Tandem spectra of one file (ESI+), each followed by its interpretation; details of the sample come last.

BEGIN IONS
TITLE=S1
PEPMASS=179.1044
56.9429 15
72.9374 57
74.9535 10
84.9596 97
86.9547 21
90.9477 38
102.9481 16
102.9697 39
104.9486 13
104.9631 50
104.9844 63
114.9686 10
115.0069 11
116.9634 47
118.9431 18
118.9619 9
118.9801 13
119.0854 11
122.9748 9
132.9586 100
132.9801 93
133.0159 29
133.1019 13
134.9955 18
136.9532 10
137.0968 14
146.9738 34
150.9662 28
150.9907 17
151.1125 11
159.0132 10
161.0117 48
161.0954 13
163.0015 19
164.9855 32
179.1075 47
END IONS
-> Ion formula probably C9H16NaO2+. This ion alone may not settle the call. Some main peaks are unassigned, so the spectrum may be mixed. The spectrum may be mixed. Retention 10.3 min. Collision energy 32.

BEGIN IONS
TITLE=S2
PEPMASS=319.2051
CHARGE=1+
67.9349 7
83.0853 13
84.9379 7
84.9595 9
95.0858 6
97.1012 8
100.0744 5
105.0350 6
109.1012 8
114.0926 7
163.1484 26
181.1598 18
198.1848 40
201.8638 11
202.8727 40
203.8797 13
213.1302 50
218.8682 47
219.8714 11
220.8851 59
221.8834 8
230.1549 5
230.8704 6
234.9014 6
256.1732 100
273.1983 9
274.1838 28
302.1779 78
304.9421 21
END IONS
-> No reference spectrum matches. No formula scored well. Mass differences fit NH3 to 302.1779. Low-mass fragments fit 163.1484 C12H19+, 109.1012 C8H13+, 97.1012 C7H13+, 95.0858 C7H11+, 83.0853 C6H11+. The spectrum may be mixed. Retention 10.3 min. Collision energy 32.

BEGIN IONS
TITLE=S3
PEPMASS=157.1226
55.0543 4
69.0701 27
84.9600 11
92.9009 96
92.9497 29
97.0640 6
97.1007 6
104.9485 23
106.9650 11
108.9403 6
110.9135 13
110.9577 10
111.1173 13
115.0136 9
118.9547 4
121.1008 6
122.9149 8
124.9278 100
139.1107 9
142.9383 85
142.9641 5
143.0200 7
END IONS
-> C9H17O2+; most likely C9H16O2 as [M+H]+. No structure assigned. Some main peaks are unassigned, so the spectrum may be mixed. The spectrum may be mixed. Retention 10.4 min. Collision energy 32.

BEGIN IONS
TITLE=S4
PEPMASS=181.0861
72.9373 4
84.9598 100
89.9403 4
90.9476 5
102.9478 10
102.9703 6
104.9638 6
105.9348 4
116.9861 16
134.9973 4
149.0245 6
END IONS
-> Ion formula probably C10H13O3+. The call may need more than this one scan. Some main peaks are unassigned, so the spectrum may be mixed. The spectrum may be mixed. Retention 10.4 min. Collision energy 32.

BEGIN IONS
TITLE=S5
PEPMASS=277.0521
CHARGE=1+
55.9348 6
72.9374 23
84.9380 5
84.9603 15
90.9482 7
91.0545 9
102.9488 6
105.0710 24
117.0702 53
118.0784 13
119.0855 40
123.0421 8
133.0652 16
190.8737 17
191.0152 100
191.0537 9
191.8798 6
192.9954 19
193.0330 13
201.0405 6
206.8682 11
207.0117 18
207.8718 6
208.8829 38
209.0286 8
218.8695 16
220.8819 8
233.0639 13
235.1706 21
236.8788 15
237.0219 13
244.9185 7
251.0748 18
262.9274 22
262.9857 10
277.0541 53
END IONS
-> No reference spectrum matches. No formula scored well. Low-mass fragments fit 119.0855 C9H11+, 117.0702 C9H9+, 91.0545 C7H7+. The spectrum may be mixed. Retention 10.3 min. Collision energy 32.

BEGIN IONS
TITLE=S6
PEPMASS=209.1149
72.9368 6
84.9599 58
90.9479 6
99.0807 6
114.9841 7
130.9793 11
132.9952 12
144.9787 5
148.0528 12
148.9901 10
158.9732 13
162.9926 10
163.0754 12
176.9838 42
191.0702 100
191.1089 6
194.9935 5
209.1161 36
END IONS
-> Ion formula C10H18NaO3+; adduct and structure open. This ion alone may not settle the call. Some main peaks are unassigned, so the spectrum may be mixed. The spectrum may be mixed. Retention 10.4 min. Collision energy 32.

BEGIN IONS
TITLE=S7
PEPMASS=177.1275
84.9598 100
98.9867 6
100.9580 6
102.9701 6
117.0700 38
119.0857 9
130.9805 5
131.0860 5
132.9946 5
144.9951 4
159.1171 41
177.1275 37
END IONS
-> Ion formula probably C12H17O+. The spectrum may be mixed. Retention 10.4 min. Collision energy 32.

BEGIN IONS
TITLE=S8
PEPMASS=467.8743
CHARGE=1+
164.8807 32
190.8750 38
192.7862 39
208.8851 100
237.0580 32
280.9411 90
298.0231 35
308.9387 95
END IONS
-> Reads as inorganic or metal-containing ion. Retention 10.4 min. Collision energy 32.

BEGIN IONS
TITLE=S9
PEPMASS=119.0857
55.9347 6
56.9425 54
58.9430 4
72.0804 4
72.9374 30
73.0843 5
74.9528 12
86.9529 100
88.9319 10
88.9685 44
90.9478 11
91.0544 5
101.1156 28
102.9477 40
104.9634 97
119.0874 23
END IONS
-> Ion formula C9H11+; adduct and structure open. Possibly formed in the source. Some main peaks are unassigned, so the spectrum may be mixed. The spectrum may be mixed. Retention 10.3 min. Collision energy 32.

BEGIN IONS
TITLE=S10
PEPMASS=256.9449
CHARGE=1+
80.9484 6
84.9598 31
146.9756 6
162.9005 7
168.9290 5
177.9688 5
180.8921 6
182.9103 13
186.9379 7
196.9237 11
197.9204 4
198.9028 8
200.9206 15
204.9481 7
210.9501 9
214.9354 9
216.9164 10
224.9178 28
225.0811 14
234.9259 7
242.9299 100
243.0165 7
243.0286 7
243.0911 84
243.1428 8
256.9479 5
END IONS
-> Reads as inorganic or metal-containing ion. The spectrum may be mixed. Retention 10.4 min. Collision energy 32.

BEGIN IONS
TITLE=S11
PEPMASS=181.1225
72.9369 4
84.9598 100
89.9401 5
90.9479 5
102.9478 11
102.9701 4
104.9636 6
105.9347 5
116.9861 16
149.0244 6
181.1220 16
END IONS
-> Ion formula probably C11H17O2+. The call may need more than this one scan. Some main peaks are unassigned, so the spectrum may be mixed. The spectrum may be mixed. Retention 10.4 min. Collision energy 32.

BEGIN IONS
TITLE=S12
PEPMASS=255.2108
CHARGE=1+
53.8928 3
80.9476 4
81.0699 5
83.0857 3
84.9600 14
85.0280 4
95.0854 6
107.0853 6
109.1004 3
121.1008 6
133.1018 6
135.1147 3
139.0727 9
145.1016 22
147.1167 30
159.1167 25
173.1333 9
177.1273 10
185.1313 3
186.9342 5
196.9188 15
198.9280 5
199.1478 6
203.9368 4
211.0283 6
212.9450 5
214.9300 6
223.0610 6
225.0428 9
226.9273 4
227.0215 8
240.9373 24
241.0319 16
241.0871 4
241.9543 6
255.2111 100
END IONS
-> C19H27+; most likely C19H30O2 as [M+H-2H2O]+. No structure assigned. The spectrum may be mixed. Retention 10.4 min. Collision energy 32.

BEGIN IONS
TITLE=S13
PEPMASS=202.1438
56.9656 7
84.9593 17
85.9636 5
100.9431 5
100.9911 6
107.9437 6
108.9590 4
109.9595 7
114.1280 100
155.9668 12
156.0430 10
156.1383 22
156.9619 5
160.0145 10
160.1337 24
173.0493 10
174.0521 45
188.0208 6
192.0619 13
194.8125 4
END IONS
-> Ion formula probably C10H20NO3+. The call may need more than this one scan. Retention 10.4 min. Collision energy 32.
Structure candidates for C10H19NO3 [M+H]+, most likely first: N-Acetylaminooctanoic acid, CCCCCCC(NC(C)=O)C(=O)O 0.52; not listed 0.48
Peak assignments: m/z 160.1337 C8H18NO2+ (C2H2O lost); m/z 156.1383 C9H18NO+ (CH2O2 lost); m/z 114.1280 C7H16N+ (C3H4O3 lost)

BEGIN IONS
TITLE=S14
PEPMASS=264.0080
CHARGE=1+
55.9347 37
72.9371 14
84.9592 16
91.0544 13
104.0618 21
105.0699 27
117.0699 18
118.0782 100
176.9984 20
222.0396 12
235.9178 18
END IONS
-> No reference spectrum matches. No formula scored well. Retention 10.3 min. Collision energy 32.

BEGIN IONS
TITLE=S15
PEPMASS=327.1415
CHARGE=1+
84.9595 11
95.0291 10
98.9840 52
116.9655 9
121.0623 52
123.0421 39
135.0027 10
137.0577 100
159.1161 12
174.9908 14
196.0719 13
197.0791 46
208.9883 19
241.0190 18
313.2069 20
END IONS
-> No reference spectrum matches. Candidate ion formulas, none certain: C14H24NaO7+ (score 0.55, explains 51%). Top candidate: [M+Na]+ of C14H24O7. Assuming C14H24NaO7+: fragment formulas: 197.0791 C8H14NaO4+, 159.1161 C12H15+, 137.0577 C6H10NaO2+, 123.0421 C5H8NaO2+, 121.0623 C6H10NaO+. Retention 10.3 min. Collision energy 32.

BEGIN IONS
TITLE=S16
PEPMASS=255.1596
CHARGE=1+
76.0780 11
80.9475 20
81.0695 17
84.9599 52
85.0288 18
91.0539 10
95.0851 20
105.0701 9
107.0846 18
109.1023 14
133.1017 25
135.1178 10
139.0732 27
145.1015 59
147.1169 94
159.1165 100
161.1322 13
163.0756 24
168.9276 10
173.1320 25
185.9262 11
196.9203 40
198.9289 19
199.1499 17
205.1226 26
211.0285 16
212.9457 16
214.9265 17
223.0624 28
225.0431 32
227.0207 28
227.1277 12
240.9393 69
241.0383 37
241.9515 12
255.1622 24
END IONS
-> Ion formula probably C14H23O4+. The spectrum may be mixed. Retention 10.3 min. Collision energy 32.

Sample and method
Species: Homo sapiens
MS platform: Thermo Q Exactive HF-X Orbitrap
Study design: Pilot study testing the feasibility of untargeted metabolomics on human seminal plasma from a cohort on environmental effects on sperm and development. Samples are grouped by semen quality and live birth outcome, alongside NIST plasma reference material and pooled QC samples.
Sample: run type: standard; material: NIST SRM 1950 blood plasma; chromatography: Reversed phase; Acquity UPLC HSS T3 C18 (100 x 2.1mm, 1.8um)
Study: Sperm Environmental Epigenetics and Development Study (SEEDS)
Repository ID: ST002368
